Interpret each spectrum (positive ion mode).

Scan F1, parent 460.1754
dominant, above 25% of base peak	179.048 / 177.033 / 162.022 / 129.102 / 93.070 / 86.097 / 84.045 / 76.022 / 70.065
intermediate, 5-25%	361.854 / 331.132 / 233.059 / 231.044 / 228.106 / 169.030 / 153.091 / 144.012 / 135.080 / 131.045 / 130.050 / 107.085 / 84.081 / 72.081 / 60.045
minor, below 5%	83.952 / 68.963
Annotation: Tentative composition C19H30N3O8S+. Confidence 0.59. Elutes at 2.9 min.
Annotated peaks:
60.045 = C2H6NO+
70.065 = C4H8N+
72.081 = C4H10N+
76.022 = C2H6NS+
84.045 = C4H6NO+
84.081 = C5H10N+
86.097 = C5H12N+
93.070 = C7H9+
107.085 = C8H11+
129.102 = C6H13N2O+
130.050 = C5H8NO3+
131.045 = C4H7N2O3+
135.080 = C9H11O+
144.012 = C5H6NO2S+
153.091 = C9H13O2+
162.022 = C5H8NO3S+
179.048 = C5H11N2O3S+
228.106 = C11H18NO2S+
331.132 = C14H23N2O5S+
Chance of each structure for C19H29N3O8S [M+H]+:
CCC=CC=CC(CC(=O)O)SCC(NC(=O)CCC(N)C(=O)O)C(=O)NCC(=O)O (in silico), p=0.18
not listed, p=0.82

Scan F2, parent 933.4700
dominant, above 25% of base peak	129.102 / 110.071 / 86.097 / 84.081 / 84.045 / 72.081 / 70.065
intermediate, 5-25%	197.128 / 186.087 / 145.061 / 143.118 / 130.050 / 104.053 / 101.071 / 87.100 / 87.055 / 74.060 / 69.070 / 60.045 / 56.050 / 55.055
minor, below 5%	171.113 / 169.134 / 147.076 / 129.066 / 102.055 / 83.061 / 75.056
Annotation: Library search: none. No formula scored well. Low-mass fragments fit 145.061 C5H9N2O3+, 143.118 C7H15N2O+, 130.050 C5H8NO3+, 129.102 C6H13N2O+, 110.071 C5H8N3+, 101.071 C4H9N2O+, 87.055 C3H7N2O+, 86.097 C5H12N+, 84.081 C5H10N+, 84.045 C4H6NO+, 74.060 C3H8NO+, 72.081 C4H10N+, 70.065 C4H8N+, 69.070 C5H9+, 60.045 C2H6NO+, 56.050 C3H6N+, 55.055 C4H7+. Commonly read as 110.071 (histidine immonium), 86.097 (leucine or isoleucine immonium), 84.081 (lysine or pipecolate immonium), though other structures fit. Elutes at 4.2 min.

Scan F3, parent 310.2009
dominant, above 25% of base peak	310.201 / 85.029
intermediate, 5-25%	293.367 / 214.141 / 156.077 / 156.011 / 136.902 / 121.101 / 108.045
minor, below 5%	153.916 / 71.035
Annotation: Tentative composition C17H28NO4+. This spectrum alone may not be enough to confirm it. Confidence 0.78. Elutes at 3.8 min.
Annotated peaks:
85.029 = C4H5O2+
108.045 = C6H6NO+
121.101 = C9H13+
310.201 = C17H28NO4+ (precursor)

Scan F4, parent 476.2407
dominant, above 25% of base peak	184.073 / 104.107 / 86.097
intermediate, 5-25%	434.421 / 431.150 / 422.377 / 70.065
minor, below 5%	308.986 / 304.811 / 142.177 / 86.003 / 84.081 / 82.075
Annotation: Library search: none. Formula candidates: C22H39NO8P+ 0.59; C27H35NNaO5+ 0.10. The first would be C22H38NO8P as [M+H]+. Assuming C22H39NO8P+: main product ions: 184.073 C5H15NO4P+, 104.107 C5H14NO+, 86.097 C5H12N+, 84.081 C5H10N+, 70.065 C4H8N+. Elutes at 3.7 min.

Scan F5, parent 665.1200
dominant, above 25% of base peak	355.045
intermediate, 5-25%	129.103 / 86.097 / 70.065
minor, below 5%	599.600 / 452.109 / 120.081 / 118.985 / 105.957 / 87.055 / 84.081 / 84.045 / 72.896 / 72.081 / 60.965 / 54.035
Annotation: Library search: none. Formula candidates: C22H31N2NaO18P+ 0.13. Low-mass fragments fit 129.103 C6H13N2O+, 86.097 C5H12N+, 70.065 C4H8N+. Commonly read as 86.097 (leucine or isoleucine immonium), 70.065 (proline immonium), though other structures fit. Elutes at 3.6 min.

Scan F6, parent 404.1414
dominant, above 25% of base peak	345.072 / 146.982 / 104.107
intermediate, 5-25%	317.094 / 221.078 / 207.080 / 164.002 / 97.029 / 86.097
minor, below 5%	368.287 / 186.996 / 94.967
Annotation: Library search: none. No formula scored well. Low-mass fragments fit 104.107 C5H14NO+, 97.029 C5H5O2+, 86.097 C5H12N+. Commonly read as 104.107 (choline), 86.097 (leucine or isoleucine immonium), though other structures fit. Elutes at 0.6 min.

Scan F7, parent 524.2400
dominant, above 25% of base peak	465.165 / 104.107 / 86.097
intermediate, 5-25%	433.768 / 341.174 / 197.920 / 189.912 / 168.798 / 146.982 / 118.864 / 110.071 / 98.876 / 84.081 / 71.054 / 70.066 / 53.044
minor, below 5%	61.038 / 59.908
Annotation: A weak lead: PC 16:4, C24H40NO8P, [M+Na]+. Confidence 0.54. Elutes at 4.1 min.
Annotated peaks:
70.066 = C4H8N+
84.081 = C5H10N+
86.097 = C5H12N+
104.107 = C5H14NO+
146.982 = C2H5NaO4P+
465.165 = C21H31NaO8P+ (C3H9N lost)

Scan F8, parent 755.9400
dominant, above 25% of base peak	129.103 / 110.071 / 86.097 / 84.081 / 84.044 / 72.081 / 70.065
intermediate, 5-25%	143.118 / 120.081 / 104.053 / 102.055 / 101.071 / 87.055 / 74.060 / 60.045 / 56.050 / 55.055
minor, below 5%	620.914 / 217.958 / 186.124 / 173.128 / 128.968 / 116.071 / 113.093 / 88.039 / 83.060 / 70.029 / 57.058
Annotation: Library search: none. No formula scored well. Low-mass fragments fit 143.118 C7H15N2O+, 129.103 C6H13N2O+, 120.081 C8H10N+, 110.071 C5H8N3+, 102.055 C4H8NO2+, 101.071 C4H9N2O+, 87.055 C3H7N2O+, 86.097 C5H12N+, 84.081 C5H10N+, 84.044 C4H6NO+, 74.060 C3H8NO+, 72.081 C4H10N+, 70.065 C4H8N+, 60.045 C2H6NO+, 56.050 C3H6N+, 55.055 C4H7+. Commonly read as 110.071 (histidine immonium), 86.097 (leucine or isoleucine immonium), 84.081 (lysine or pipecolate immonium), though other structures fit. Elutes at 4.0 min.

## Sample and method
Sample origin: Mus musculus
Mass spectrometer: Q Exactive
Preparation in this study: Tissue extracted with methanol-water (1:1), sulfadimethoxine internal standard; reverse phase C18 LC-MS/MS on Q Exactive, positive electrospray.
Extract: methanol-water (1:1)
Method: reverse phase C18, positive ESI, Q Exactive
Material: liver
Study: ABX 3D Mouse Plates 1-16
